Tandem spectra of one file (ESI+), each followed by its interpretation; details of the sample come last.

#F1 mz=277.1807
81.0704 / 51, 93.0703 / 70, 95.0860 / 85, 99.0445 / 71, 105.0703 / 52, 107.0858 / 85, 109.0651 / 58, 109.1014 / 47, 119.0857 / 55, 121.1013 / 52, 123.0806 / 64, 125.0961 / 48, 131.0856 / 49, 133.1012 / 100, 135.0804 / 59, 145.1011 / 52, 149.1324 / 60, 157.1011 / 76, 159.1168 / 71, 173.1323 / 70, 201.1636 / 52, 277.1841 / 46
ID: Best ion formula, uncertain: C17H25O3+. Observed at 2.9 min.
Annotated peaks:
  81.0704 C6H9+
  93.0703 C7H9+
  95.0860 C7H11+
  99.0445 C5H7O2+
  105.0703 C8H9+
  107.0858 C8H11+
  109.0651 C7H9O+
  109.1014 C8H13+
  119.0857 C9H11+
  121.1013 C9H13+
  131.0856 C10H11+
  133.1012 C10H13+
  145.1011 C11H13+
  149.1324 C11H17+
  157.1011 C12H13+
  159.1168 C12H15+
  173.1323 C13H17+
  201.1636 C15H21+

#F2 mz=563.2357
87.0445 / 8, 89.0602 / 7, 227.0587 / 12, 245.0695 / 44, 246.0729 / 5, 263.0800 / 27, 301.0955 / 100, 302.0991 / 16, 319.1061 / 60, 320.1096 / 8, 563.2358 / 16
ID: Low-mass fragments fit 89.0602 C4H9O2+, 87.0445 C4H7O2+. Formula: undetermined. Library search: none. Observed at 2.7 min.

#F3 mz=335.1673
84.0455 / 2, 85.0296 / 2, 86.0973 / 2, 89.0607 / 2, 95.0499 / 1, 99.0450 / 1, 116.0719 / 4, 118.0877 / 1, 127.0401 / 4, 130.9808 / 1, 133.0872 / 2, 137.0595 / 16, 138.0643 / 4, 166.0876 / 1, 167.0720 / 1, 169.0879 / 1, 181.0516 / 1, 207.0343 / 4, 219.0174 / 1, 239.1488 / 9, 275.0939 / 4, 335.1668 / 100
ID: Low-mass fragments fit 99.0450 C5H7O2+, 95.0499 C6H7O+, 89.0607 C4H9O2+, 86.0973 C5H12N+. Formula: undetermined. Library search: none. Observed at 0.6 min.

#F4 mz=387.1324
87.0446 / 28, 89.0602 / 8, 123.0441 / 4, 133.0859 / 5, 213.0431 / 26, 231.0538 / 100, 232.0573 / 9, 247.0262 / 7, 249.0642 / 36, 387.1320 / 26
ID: Low-mass fragments fit 89.0602 C4H9O2+, 87.0446 C4H7O2+. Formula: undetermined. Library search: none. Observed at 2.4 min.

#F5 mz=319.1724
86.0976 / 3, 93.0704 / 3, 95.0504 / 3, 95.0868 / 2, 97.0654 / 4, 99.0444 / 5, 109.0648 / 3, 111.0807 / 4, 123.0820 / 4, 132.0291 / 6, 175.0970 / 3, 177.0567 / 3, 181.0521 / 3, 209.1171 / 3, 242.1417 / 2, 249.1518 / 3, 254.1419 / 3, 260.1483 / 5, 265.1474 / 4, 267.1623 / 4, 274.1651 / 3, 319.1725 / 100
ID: Low-mass fragments fit 111.0807 C7H11O+, 99.0444 C5H7O2+, 97.0654 C6H9O+, 93.0704 C7H9+. Formula: undetermined. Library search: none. Observed at 2.0 min.

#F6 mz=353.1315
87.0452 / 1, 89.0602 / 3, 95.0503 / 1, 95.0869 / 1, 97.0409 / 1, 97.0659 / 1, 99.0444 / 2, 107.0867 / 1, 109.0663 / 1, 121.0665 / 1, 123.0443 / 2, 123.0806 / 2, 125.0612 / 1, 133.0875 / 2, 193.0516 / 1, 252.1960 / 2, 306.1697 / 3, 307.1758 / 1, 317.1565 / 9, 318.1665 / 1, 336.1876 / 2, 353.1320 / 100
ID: Losses from the precursor: HCl to 317.1565. Low-mass fragments fit 99.0444 C5H7O2+, 89.0602 C4H9O2+. Often a marker: 89.0602 (polyethylene glycol unit); isomers are possible. Formula: undetermined. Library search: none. Observed at 2.1 min.

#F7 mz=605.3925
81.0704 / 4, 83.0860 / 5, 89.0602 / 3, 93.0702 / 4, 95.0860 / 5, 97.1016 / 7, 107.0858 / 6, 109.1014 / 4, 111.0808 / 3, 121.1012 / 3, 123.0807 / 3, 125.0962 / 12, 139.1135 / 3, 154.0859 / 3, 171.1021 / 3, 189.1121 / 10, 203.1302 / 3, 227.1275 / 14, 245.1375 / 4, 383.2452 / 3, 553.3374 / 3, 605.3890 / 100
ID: Low-mass fragments fit 171.1021 C9H15O3+, 121.1012 C9H13+, 111.0808 C7H11O+, 109.1014 C8H13+, 107.0858 C8H11+, 97.1016 C7H13+, 95.0860 C7H11+, 93.0702 C7H9+, 89.0602 C4H9O2+, 83.0860 C6H11+, 81.0704 C6H9+. Often a marker: 89.0602 (polyethylene glycol unit); isomers are possible. Tentative formulas, best first: C31H57O11+ (score 0.10, explains 88%). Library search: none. Observed at 5.0 min.

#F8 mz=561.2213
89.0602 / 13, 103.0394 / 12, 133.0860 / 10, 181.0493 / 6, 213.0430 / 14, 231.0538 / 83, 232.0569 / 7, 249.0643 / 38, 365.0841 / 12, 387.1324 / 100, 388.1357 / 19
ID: Low-mass fragments fit 103.0394 C4H7O3+, 89.0602 C4H9O2+. Formula: undetermined. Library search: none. Observed at 2.4 min.

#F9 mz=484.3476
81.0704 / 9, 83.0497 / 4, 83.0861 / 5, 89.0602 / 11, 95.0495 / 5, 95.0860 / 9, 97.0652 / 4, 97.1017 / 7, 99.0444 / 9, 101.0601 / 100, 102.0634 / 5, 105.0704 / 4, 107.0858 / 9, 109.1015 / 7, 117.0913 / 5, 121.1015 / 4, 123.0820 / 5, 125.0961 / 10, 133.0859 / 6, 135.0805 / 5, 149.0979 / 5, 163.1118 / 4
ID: Tentative formulas, best first: C23H50NO9+ (score 0.51, explains 89%); C27H50NO4S+ (score 0.08, explains 89%). The first would be C23H46O9 as [M+NH4]+. Under C23H50NO9+: assigned ions: 163.1118 C11H15O+, 133.0859 C6H13O3+, 121.1015 C9H13+, 117.0913 C6H13O2+, 109.1015 C8H13+, 107.0858 C8H11+, 105.0704 C8H9+, 101.0601 C5H9O2+, 99.0444 C5H7O2+, 97.1017 C7H13+, 97.0652 C6H9O+, 95.0860 C7H11+, 95.0495 C6H7O+, 89.0602 C4H9O2+, 83.0861 C6H11+, 83.0497 C5H7O+, 81.0704 C6H9+. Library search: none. Observed at 4.4 min.

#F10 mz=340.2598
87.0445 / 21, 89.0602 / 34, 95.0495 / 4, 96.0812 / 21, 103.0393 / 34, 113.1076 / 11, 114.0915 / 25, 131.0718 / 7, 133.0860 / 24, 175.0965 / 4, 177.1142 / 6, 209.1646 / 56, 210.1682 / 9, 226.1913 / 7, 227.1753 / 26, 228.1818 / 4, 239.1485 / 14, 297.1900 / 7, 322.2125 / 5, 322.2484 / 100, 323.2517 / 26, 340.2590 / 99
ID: Likely formula C18H33N3O3 ([M+H]+, ion C18H34N3O3+). Observed at 1.9 min.
Candidates, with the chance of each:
  0.47 O=C1CCCCCNC(=O)CCCCCNC(=O)CCCCCN1 as [M+H]+
  0.09 6-[6-(6-aminohexanoylamino)hexanoylamino]hexanoic acid, NCCCCCC(=O)NCCCCCC(=O)NCCCCCC(=O)O as [M+H-H2O]+
  0.44 something else
Annotated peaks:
  87.0445 C4H7O2+
  95.0495 C6H7O+
  96.0812 C6H10N+
  103.0393 C4H7O3+
  113.1076 C6H13N2+
  114.0915 C6H12NO+
  209.1646 C12H21N2O+
  226.1913 C12H24N3O+
  227.1753 C12H23N2O2+
  322.2484 C18H32N3O2+
  340.2590 C18H34N3O3+ precursor

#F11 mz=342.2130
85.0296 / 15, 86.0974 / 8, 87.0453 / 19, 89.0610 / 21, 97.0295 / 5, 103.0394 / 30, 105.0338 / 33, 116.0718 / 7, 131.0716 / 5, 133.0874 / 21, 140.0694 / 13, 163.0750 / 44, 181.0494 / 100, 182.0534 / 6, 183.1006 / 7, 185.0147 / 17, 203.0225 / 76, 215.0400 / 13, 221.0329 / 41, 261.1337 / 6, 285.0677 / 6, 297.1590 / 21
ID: Low-mass fragments fit 103.0394 C4H7O3+, 86.0974 C5H12N+. Formula: undetermined. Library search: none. Observed at 0.8 min.

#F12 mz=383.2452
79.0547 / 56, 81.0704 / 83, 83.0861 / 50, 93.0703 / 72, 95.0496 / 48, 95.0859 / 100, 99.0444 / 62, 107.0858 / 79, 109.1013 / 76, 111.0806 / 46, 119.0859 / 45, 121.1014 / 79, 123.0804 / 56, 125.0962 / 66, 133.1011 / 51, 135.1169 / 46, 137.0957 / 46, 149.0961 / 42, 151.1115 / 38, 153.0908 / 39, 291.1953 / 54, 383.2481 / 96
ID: Low-mass fragments fit 135.1169 C10H15+, 133.1011 C10H13+, 121.1014 C9H13+, 119.0859 C9H11+, 109.1013 C8H13+, 107.0858 C8H11+, 99.0444 C5H7O2+, 95.0859 C7H11+, 95.0496 C6H7O+, 93.0703 C7H9+, 83.0861 C6H11+, 81.0704 C6H9+, 79.0547 C6H7+. Formula: undetermined. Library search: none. Observed at 4.2 min.

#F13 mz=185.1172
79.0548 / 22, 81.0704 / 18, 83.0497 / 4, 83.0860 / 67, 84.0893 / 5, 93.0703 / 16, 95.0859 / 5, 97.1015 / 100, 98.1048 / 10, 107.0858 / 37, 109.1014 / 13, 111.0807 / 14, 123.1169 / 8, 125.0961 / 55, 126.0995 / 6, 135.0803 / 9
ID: [M+H-H2O]+ of C10H18O4; best candidate, uncertain: COC(=O)CCCCCCCC(=O)O. Observed at 3.6 min.
Candidates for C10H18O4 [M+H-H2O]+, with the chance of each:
  0.59 COC(=O)CCCCCCCC(=O)O
  0.06 Sebacic acid, O=C(O)CCCCCCCCC(=O)O
  0.35 something else
Annotated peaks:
  79.0548 C6H7+
  81.0704 C6H9+
  83.0497 C5H7O+
  83.0860 C6H11+
  93.0703 C7H9+
  95.0859 C7H11+
  97.1015 C7H13+
  107.0858 C8H11+
  109.1014 C8H13+
  111.0807 C7H11O+
  123.1169 C9H15+

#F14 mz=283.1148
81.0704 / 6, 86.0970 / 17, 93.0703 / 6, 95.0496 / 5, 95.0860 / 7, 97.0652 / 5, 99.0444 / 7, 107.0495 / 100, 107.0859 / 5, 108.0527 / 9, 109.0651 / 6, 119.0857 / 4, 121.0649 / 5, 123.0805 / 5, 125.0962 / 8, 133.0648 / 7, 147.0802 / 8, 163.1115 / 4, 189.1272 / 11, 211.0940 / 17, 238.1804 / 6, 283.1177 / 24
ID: Low-mass fragments fit 109.0651 C7H9O+, 107.0859 C8H11+, 107.0495 C7H7O+, 99.0444 C5H7O2+, 97.0652 C6H9O+, 95.0860 C7H11+, 95.0496 C6H7O+, 93.0703 C7H9+, 81.0704 C6H9+. Formula: undetermined. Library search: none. Observed at 3.4 min.

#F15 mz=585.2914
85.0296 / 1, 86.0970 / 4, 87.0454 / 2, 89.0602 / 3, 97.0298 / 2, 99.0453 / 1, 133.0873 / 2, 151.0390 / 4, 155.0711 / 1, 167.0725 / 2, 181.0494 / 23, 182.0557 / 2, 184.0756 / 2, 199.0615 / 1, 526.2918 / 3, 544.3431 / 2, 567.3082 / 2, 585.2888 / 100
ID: Low-mass fragments fit 89.0602 C4H9O2+, 86.0970 C5H12N+. Often a marker: 89.0602 (polyethylene glycol unit); isomers are possible. Formula: undetermined. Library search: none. Observed at 2.4 min.

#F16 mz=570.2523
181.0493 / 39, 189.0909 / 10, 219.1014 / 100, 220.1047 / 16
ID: [M+NH4]+ of C27H36O12; a weak lead is 5'-Methoxyisolariciresinol 3alpha-O-beta-glucopyranoside, COc1cc2c(cc1O)C(c1cc(OC)c(O)c(OC)c1)C(COC1OC(CO)C(O)C(O)C1O)C(CO)C2 or something close to it. Class: Lignan glycosides. Observed at 2.2 min.
Candidates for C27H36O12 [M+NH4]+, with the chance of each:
  0.17 5'-Methoxyisolariciresinol 3alpha-O-beta-glucopyranoside, COc1cc2c(cc1O)C(c1cc(OC)c(O)c(OC)c1)C(COC1OC(CO)C(O)C(O)C1O)C(CO)C2
  0.13 Lyoniside, COc1cc(C2c3c(cc(OC)c(O)c3OC)CC(CO)C2COC2OCC(O)C(O)C2O)cc(OC)c1O
  0.70 something else
Annotated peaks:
  181.0493 C9H9O4+
  189.0909 C12H13O2+
  219.1014 C13H15O3+

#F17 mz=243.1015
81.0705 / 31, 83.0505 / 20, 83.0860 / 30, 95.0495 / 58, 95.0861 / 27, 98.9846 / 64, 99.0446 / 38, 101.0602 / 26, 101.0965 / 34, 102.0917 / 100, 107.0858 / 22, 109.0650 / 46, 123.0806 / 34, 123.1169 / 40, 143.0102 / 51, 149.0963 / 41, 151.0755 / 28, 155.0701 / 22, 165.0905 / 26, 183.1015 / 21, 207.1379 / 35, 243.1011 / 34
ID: Low-mass fragments fit 107.0858 C8H11+, 102.0917 C5H12NO+, 101.0965 C6H13O+, 101.0602 C5H9O2+, 99.0446 C5H7O2+, 95.0861 C7H11+, 95.0495 C6H7O+, 83.0860 C6H11+, 81.0705 C6H9+. Formula: undetermined. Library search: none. Observed at 1.5 min.

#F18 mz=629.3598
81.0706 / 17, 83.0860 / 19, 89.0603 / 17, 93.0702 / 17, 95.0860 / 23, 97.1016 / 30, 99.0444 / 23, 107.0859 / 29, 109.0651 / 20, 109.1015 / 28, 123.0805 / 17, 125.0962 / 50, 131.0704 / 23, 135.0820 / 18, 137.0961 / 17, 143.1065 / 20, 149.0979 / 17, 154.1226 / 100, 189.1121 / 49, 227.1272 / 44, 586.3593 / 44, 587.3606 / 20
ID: Low-mass fragments fit 109.1015 C8H13+, 109.0651 C7H9O+, 107.0859 C8H11+, 99.0444 C5H7O2+, 97.1016 C7H13+, 95.0860 C7H11+, 93.0702 C7H9+, 89.0603 C4H9O2+, 83.0860 C6H11+, 81.0706 C6H9+. Often a marker: 89.0603 (polyethylene glycol unit); isomers are possible. Formula: undetermined. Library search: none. Observed at 4.5 min.

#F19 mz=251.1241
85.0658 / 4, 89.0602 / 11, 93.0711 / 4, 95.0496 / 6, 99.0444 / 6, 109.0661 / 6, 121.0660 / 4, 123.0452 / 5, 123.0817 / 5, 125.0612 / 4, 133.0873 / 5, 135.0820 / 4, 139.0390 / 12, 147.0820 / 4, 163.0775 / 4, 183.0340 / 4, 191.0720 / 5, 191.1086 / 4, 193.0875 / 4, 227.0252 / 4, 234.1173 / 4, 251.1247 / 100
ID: Likely formula C12H20O4 ([M+Na]+, ion C12H20NaO4+). Observed at 1.6 min.

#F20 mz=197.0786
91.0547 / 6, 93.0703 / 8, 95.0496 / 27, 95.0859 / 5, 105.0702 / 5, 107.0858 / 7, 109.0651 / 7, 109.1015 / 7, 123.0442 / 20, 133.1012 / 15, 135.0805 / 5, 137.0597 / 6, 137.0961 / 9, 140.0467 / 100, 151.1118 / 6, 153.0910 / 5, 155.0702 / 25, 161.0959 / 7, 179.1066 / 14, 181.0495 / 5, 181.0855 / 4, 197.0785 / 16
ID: Composition C8H14NaO4+; not identified further. This ion alone may not settle the call. Observed at 2.4 min.

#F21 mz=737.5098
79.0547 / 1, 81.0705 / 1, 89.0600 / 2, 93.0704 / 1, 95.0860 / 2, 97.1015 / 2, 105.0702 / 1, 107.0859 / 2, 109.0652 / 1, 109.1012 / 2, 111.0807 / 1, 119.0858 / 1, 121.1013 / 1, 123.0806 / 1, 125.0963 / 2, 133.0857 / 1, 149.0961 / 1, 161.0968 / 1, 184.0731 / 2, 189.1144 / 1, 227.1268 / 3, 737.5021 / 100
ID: Low-mass fragments fit 121.1013 C9H13+, 119.0858 C9H11+, 111.0807 C7H11O+, 109.1012 C8H13+, 109.0652 C7H9O+, 107.0859 C8H11+, 105.0702 C8H9+, 97.1015 C7H13+, 95.0860 C7H11+, 93.0704 C7H9+, 89.0600 C4H9O2+, 81.0705 C6H9+, 79.0547 C6H7+. Often a marker: 89.0600 (polyethylene glycol unit); isomers are possible. Formula: undetermined. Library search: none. Observed at 5.0 min.

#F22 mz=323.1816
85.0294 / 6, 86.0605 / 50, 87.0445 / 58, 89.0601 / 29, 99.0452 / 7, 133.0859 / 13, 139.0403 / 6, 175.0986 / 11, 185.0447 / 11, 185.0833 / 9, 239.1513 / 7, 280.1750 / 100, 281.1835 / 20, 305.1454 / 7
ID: Losses from the precursor: HNCO to 280.1750. Low-mass fragments fit 89.0601 C4H9O2+, 87.0445 C4H7O2+, 86.0605 C4H8NO+, 85.0294 C4H5O2+. Often a marker: 89.0601 (polyethylene glycol unit); isomers are possible. Tentative formulas, best first: C13H27N2O7+ (score 0.14, explains 74%). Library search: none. Observed at 1.5 min.

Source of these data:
Source given for the study: environmental samples
MS platform: Q-Exactive
Preparation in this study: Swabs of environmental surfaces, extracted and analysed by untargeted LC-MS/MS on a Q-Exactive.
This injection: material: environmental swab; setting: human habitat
Dataset: MS Human Habitat Group 2
